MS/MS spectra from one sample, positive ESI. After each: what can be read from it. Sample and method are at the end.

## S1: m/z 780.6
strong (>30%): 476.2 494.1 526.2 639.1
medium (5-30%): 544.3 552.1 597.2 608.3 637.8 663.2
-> Tentative composition C44H79NO8P+. A better scan would help confirm this. Retention time: 1107 s.

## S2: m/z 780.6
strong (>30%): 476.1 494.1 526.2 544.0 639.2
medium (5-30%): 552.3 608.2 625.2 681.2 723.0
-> Tentative composition C44H79NO8P+. A better scan would help confirm this. Retention time: 1109 s.

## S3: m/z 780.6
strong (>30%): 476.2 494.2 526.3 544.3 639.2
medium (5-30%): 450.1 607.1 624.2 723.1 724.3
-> Tentative composition C44H79NO8P+. A better scan would help confirm this. Retention time: 1110 s.

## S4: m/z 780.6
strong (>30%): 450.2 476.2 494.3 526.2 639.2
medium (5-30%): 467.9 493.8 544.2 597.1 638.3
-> Tentative composition C44H79NO8P+. Retention time: 1112 s.

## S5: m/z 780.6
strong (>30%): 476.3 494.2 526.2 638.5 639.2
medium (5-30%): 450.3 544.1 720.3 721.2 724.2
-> Tentative composition C44H79NO8P+. A better scan would help confirm this. Retention time: 1113 s.

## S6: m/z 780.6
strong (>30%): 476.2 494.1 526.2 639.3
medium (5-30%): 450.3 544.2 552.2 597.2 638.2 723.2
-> Tentative composition C44H79NO8P+. A better scan would help confirm this. Retention time: 1115 s.

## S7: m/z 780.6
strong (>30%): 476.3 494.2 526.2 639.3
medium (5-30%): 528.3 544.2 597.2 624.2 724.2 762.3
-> Tentative composition C44H79NO8P+. A better scan would help confirm this. Retention time: 1116 s.

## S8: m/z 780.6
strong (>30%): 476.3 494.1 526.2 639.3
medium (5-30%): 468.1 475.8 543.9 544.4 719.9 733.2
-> Tentative composition C44H79NO8P+. A better scan would help confirm this. Retention time: 1118 s.

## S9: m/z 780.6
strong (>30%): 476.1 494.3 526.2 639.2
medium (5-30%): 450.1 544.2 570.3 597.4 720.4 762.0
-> Tentative composition C44H79NO8P+. A better scan would help confirm this. Retention time: 1120 s.

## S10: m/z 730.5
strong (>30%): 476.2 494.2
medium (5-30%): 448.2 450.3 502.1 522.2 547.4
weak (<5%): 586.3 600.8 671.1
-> Tentative composition C40H77NO8P+. A better scan would help confirm this. Retention time: 1121 s.

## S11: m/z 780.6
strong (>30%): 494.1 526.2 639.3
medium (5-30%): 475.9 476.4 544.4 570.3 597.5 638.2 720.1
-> Tentative composition C44H79NO8P+. Retention time: 1123 s.

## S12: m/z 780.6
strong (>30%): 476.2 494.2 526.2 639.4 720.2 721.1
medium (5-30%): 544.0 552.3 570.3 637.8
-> Tentative composition C44H79NO8P+. Retention time: 1126 s.

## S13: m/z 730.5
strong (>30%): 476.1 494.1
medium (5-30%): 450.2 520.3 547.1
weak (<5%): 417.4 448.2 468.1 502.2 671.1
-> Tentative composition C40H77NO8P+. A better scan would help confirm this. Retention time: 1127 s.

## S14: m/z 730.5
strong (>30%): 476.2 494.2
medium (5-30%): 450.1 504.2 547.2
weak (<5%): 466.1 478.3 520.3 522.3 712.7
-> Tentative composition C40H77NO8P+. A better scan would help confirm this. Retention time: 1130 s.

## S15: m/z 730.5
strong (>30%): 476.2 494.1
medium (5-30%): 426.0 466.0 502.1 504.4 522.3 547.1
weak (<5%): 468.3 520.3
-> Tentative composition C40H77NO8P+. A better scan would help confirm this. Retention time: 1133 s.

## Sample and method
Source: Homo sapiens
Preparation in this study: Lipid extraction from cultured fibroblasts; lipidomics by LC-MS.
Material: fibroblast cells
Treatment: mock infection
Genotype: PEX3 knockdown
Project: MetaboLights MTBLS652 - GNPS Infection-Induced Peroxisome Biogenesis Is a Metabolic Strategy for Herpesvirus Replication
MassIVE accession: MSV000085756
